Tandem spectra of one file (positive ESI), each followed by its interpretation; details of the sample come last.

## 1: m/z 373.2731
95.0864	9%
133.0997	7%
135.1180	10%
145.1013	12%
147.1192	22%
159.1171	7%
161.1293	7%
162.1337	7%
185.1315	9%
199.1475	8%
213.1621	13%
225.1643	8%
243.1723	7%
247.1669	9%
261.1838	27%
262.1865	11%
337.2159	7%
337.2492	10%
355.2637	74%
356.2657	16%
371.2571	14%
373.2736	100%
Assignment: [M+H-2H2O]+ of C24H40O5; probably cholic acid, CC(CCC(=O)O)C1CCC2C3C(O)CC4CC(O)CCC4(C)C3CC(O)C12C or a near isomer. Likely class: Steroids and steroid derivatives. Estimated probability 0.86. Eluted at 4.2 min.
Structure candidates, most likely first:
- 0.44 cholic acid, CC(CCC(=O)O)C1CCC2C3C(O)CC4CC(O)CCC4(C)C3CC(O)C12C as [M+H-2H2O]+
- 0.08 Apocholic acid, CC(CCC(=O)O)C1CCC2=C3CCC4CC(O)CCC4(C)C3CC(O)C21C as [M+H-H2O]+
- 0.03 1,3,12-Trihydroxycholan-24-oic acid, CC(CCC(=O)O)C1CCC2C3CCC4CC(O)CC(O)C4(C)C3CC(O)C12C as [M+H-2H2O]+
- 0.45 other
Annotated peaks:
- 373.2736 precursor
- 355.2637 C24H35O2+
- 261.1838 C17H25O2+
- 243.1723 C17H23O+
- 225.1643 C17H21+
- 213.1621 C16H21+
- 199.1475 C15H19+
- 185.1315 C14H17+
- 159.1171 C12H15+
- 145.1013 C11H13+
- 135.1180 C10H15+
- 95.0864 C7H11+

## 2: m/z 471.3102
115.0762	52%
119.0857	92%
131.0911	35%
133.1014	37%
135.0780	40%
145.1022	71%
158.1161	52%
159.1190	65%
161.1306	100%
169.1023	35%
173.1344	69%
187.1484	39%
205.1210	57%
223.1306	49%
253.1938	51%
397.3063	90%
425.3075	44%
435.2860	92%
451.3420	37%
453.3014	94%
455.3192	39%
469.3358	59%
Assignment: Precursor loses H2O to 453.3014, CH2O2 to 425.3075. Small ions: 169.1023 C13H13+, 145.1022 C11H13+, 133.1014 C10H13+, 119.0857 C9H11+, 115.0762 C6H11O2+. Formula: undetermined. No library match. Eluted at 4.2 min.

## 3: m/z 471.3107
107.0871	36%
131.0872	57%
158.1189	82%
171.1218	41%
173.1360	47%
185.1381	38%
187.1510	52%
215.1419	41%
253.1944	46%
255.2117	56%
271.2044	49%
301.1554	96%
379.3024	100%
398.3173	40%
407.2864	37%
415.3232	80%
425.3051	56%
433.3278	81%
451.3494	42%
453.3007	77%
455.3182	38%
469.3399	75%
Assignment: Precursor loses H2O to 453.3007, CH2O2 to 425.3051. Formula: undetermined. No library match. Eluted at 4.2 min.

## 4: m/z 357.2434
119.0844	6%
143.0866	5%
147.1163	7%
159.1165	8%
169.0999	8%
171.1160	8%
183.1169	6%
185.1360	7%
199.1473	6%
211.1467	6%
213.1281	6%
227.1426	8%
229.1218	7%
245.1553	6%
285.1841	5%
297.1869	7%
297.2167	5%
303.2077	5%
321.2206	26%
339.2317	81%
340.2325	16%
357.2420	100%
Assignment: Tentative composition C23H33O3+. This scan alone may not settle the call. Estimated probability 0.89. Eluted at 4.3 min.
Annotated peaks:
- 357.2420 precursor
- 339.2317 C23H31O2+
- 321.2206 C23H29O+
- 297.1869 C20H25O2+
- 285.1841 C19H25O2+
- 245.1553 C16H21O2+
- 229.1218 C15H17O2+
- 227.1426 C16H19O+
- 213.1281 C15H17O+
- 211.1467 C16H19+
- 199.1473 C15H19+
- 183.1169 C14H15+
- 171.1160 C13H15+
- 169.0999 C13H13+
- 159.1165 C12H15+
- 147.1163 C11H15+
- 143.0866 C11H11+
- 119.0844 C9H11+

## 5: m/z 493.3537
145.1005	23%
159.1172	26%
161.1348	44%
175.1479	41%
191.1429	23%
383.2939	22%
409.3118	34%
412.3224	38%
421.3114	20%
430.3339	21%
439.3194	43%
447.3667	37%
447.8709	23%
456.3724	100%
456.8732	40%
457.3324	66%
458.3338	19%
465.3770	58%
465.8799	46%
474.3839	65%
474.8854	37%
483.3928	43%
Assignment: Precursor loses 2 H2O to 457.3324, 3 H2O to 439.3194. Small ions: 159.1172 C12H15+. Formula: undetermined. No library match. Eluted at 4.3 min.

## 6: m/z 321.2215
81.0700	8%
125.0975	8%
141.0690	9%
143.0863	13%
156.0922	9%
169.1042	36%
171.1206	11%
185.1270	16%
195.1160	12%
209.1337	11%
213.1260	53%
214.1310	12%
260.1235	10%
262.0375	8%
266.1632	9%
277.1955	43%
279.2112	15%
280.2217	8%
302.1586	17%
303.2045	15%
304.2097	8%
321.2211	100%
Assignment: Tentative composition C23H29O+. Possibly formed in the source. Eluted at 4.3 min.

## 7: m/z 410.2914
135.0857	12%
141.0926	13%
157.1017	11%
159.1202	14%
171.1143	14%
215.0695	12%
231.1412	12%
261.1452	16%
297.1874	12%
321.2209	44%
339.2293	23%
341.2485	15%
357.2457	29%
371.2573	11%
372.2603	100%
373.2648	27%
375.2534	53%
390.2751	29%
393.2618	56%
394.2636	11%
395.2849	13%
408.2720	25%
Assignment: Tentative composition C23H40NO5+. Eluted at 4.3 min.

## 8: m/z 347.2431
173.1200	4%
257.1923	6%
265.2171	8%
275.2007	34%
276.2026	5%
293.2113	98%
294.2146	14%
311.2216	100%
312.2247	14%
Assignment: Ion C18H35O6+, likely [M+H]+ of C18H34O6; structure open. Likely class: Fatty Acyls. Estimated probability 0.94. Eluted at 4.3 min.
Structure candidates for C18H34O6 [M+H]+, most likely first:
- 0.30 Phloionic acid, O=C(O)CCCCCCCC(O)C(O)CCCCCCCC(=O)O
- 0.70 other
Annotated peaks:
- 311.2216 C18H31O4+
- 293.2113 C18H29O3+
- 275.2007 C18H27O2+
- 265.2171 C17H29O2+

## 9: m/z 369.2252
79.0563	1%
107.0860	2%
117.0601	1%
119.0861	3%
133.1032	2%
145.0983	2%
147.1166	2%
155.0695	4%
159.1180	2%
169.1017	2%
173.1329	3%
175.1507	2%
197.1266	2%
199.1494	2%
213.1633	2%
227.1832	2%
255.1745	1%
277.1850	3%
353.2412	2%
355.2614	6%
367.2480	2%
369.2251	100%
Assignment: Composition C18H34NaO6+; not identified further. This ion alone may not settle the call. Eluted at 4.3 min.

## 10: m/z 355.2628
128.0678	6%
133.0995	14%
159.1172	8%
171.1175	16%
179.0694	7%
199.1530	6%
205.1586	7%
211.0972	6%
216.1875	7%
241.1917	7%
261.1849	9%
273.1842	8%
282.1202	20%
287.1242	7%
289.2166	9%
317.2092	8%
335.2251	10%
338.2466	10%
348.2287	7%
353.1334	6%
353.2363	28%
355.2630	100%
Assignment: Tentative composition C24H35O2+. This scan alone may not settle the call. Eluted at 4.4 min.

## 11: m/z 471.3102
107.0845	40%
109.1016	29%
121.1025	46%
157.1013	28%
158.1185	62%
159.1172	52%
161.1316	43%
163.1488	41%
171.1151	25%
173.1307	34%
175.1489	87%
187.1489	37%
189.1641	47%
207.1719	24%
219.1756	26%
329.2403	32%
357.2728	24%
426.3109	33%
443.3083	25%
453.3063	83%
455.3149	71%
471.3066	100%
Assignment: Small ions: 163.1488 C12H19+, 159.1172 C12H15+, 158.1185 C8H16NO2+, 157.1013 C12H13+, 109.1016 C8H13+. Formula: undetermined. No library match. Eluted at 4.4 min.

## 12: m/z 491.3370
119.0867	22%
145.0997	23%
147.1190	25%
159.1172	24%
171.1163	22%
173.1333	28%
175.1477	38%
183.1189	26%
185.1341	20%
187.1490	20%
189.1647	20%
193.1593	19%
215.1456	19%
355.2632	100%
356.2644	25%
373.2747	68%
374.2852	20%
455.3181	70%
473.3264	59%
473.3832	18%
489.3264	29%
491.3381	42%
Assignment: Ion C29H47O6+, likely [M+H]+ of C29H46O6; structure open. Likely class: Steroids and steroid derivatives. Estimated probability 0.70. Eluted at 4.4 min.
Annotated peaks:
- 491.3381 precursor
- 473.3264 C29H45O5+
- 455.3181 C29H43O4+
- 373.2747 C24H37O3+
- 355.2632 C24H35O2+
- 193.1593 C13H21O+
- 189.1647 C14H21+
- 187.1490 C14H19+
- 175.1477 C13H19+
- 173.1333 C13H17+
- 171.1163 C13H15+
- 159.1172 C12H15+
- 119.0867 C9H11+

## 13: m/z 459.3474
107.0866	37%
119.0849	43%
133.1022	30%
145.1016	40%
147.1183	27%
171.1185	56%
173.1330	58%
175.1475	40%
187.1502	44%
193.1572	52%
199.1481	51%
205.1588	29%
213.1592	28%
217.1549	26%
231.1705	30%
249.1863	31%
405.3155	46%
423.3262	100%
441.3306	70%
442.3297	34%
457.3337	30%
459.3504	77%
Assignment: Ion C29H47O4+, likely [M+H]+ of C29H46O4; structure open. Estimated probability 0.84. Eluted at 4.4 min.
Structure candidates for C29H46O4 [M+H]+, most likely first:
- 0.07 CC(=O)C(C)CCC1=CC2=CCC3C4(C)CC(O)C(O)C(C)(CO)C4CCC3(C)C2(C)CC1
- 0.04 CC1(CO)CCC2(C=C3C=CC4C5(C)CC(O)C(O)C(C)(CO)C5CCC4(C)C3(C)CC2)C1
- 0.03 CC12CCC3(CCC4(C)C(=CCC5C6(C)CC(O)C(O)C(C)(CO)C6CCC54C)C3OC1)C2
- 0.86 other
Annotated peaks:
- 459.3504 precursor
- 423.3262 C29H43O2+
- 405.3155 C29H41O+
- 249.1863 C16H25O2+
- 205.1588 C14H21O+
- 199.1481 C15H19+
- 193.1572 C13H21O+
- 175.1475 C13H19+
- 173.1330 C13H17+
- 145.1016 C11H13+
- 133.1022 C10H13+
- 119.0849 C9H11+
- 107.0866 C8H11+

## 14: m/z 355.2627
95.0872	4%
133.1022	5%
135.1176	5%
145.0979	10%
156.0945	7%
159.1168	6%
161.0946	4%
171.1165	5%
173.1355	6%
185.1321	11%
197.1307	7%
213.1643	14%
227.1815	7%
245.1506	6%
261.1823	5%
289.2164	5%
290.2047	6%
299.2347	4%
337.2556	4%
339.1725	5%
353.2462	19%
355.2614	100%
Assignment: Tentative composition C24H35O2+. Eluted at 4.4 min.

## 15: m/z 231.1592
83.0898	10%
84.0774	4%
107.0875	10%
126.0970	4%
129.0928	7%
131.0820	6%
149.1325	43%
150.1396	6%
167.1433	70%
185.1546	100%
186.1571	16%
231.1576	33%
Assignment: Ion C12H23O4+, likely [M+H]+ of C12H22O4; structure open. Estimated probability 0.83. Eluted at 4.4 min.
Annotated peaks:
- 231.1576 precursor
- 185.1546 C11H21O2+
- 167.1433 C11H19O+
- 149.1325 C11H17+

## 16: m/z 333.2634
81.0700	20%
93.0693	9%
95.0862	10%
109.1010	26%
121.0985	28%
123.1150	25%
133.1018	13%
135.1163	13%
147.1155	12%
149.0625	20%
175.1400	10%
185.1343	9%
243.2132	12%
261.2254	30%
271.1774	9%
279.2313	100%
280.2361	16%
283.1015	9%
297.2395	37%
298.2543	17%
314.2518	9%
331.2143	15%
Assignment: Ion C18H37O5+, likely [M+H]+ of C18H36O5; structure open. Eluted at 4.5 min.

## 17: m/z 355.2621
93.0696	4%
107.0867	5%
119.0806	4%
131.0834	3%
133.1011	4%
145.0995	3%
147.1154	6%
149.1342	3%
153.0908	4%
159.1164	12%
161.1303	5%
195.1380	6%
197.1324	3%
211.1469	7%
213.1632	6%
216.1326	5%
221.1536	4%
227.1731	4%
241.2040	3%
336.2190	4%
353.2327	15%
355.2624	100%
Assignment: Tentative composition C24H35O2+. Possibly formed in the source. Eluted at 4.5 min.

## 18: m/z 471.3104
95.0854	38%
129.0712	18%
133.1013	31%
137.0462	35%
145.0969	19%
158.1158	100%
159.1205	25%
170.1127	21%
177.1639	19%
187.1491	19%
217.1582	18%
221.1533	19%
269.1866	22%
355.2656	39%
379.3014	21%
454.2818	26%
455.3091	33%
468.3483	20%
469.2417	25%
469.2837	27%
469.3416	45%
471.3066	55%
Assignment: Tentative composition C29H43O5+. This scan alone may not settle the call. Eluted at 4.5 min.

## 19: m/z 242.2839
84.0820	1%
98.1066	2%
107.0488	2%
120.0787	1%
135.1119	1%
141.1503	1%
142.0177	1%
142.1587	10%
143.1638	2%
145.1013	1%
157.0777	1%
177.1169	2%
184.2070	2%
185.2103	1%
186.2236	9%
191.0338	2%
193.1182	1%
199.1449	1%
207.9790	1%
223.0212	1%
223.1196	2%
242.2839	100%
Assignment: Likely Tetrabutylammonium, CCCC[N+](CCCC)(CCCC)CCCC (C16H36N, [M]+). Eluted at 4.5 min.

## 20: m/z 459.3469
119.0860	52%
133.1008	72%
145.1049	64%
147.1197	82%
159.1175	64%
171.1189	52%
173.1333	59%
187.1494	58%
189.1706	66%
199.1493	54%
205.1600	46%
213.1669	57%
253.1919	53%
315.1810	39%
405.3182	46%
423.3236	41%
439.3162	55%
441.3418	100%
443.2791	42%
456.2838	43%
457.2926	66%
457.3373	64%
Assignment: Composition C29H47O4+; not identified further. Much of the strong signal is not assigned to this ion. Eluted at 4.5 min.

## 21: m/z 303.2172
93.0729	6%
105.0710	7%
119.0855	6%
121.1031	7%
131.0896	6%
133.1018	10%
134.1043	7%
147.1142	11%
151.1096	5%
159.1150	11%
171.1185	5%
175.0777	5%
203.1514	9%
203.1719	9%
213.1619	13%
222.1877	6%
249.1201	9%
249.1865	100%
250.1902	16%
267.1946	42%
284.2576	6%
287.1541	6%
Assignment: Tentative composition C16H31O5+. Estimated probability 0.84. Eluted at 4.6 min.
Annotated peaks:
- 267.1946 C16H27O3+
- 249.1865 C16H25O2+
- 133.1018 C10H13+
- 119.0855 C9H11+
- 105.0710 C8H9+

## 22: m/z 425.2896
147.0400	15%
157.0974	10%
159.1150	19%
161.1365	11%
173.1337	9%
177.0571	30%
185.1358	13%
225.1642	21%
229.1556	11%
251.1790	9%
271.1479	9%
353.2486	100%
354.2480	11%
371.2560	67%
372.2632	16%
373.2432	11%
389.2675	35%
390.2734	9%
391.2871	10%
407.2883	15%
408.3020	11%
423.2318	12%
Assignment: Ion C24H41O6+, likely [M+H]+ of C24H40O6; structure open. Likely class: Steroids and steroid derivatives. Estimated probability 0.82. Eluted at 4.6 min.
Annotated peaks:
- 389.2675 C24H37O4+
- 371.2560 C24H35O3+
- 353.2486 C24H33O2+
- 225.1642 C17H21+
- 173.1337 C13H17+

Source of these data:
Source: Mus musculus
MS platform: maXis
Treatment: control with PIC
Material: cecum
Dataset: CalTech murine model autism study
